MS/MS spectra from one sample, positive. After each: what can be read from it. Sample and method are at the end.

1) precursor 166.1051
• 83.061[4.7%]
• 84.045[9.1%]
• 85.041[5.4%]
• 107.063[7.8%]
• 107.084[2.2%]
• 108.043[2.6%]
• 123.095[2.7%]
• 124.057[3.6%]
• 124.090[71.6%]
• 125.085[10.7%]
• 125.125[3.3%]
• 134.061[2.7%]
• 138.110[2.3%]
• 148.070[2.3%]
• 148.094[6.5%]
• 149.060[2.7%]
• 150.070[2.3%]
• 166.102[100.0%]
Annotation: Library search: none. No formula scored well. Small ions: 83.061 C4H7N2+. Eluted at 8.3 min.

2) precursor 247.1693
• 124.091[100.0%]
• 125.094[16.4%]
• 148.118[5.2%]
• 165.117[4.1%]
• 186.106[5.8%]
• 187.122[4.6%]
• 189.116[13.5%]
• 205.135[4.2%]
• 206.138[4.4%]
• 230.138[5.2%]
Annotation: Ion formula probably C16H23O2+. A better scan would help confirm this. Much of the strong signal is not assigned to this ion. Eluted at 8.3 min.

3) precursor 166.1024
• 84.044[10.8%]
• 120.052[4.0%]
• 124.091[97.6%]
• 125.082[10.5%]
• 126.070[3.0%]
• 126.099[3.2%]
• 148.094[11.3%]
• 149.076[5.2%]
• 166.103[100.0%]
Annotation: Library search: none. No formula scored well. Precursor loses C2H2O to 124.091. Eluted at 8.3 min.

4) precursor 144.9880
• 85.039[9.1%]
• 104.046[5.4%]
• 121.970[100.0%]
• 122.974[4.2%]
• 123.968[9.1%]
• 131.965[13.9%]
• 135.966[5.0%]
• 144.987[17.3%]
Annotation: Reads as inorganic or metal-containing ion. Confidence 0.80. Eluted at 8.4 min.

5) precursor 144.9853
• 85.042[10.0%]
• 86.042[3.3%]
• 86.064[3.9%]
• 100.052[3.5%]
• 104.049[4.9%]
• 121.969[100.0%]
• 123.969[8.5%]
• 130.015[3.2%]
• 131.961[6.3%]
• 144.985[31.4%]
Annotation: Ion formula probably C5H2N2NaS+. Much of the strong signal is not assigned to this ion. Eluted at 8.4 min.

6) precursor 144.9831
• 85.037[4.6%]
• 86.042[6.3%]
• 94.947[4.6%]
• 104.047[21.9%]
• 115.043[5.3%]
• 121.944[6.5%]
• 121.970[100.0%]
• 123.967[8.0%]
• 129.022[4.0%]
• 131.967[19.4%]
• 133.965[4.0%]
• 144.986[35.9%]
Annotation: Ion formula probably C5H2N2NaS+. This spectrum alone may not be enough to confirm it. Much of the strong signal is not assigned to this ion. Eluted at 8.5 min.

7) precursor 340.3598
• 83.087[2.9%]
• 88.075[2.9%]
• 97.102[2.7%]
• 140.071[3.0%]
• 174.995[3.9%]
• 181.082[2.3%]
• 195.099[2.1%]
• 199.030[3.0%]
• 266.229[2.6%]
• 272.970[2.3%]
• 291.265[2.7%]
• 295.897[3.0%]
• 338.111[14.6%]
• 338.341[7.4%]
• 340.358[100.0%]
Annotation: Ion formula probably C22H46NO+. A better scan would help confirm this. Eluted at 8.5 min.

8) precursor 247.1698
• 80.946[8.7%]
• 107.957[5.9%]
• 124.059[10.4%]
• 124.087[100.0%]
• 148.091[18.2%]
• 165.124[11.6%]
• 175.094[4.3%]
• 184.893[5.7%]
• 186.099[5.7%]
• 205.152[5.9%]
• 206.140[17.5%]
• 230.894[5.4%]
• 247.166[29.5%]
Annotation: Ion formula probably C16H23O2+. A better scan would help confirm this. Much of the strong signal is not assigned to this ion. Eluted at 8.5 min.

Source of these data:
Organism or sample type: Homo sapiens
Acquired on: impact
Study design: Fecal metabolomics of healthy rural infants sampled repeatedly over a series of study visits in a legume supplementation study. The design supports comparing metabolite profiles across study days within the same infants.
Extract: ethanol-water (9:1)
Method: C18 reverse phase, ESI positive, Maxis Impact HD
Clinical group: healthy
Time: day 0
Material: feces
Project: Malawi Legume Study
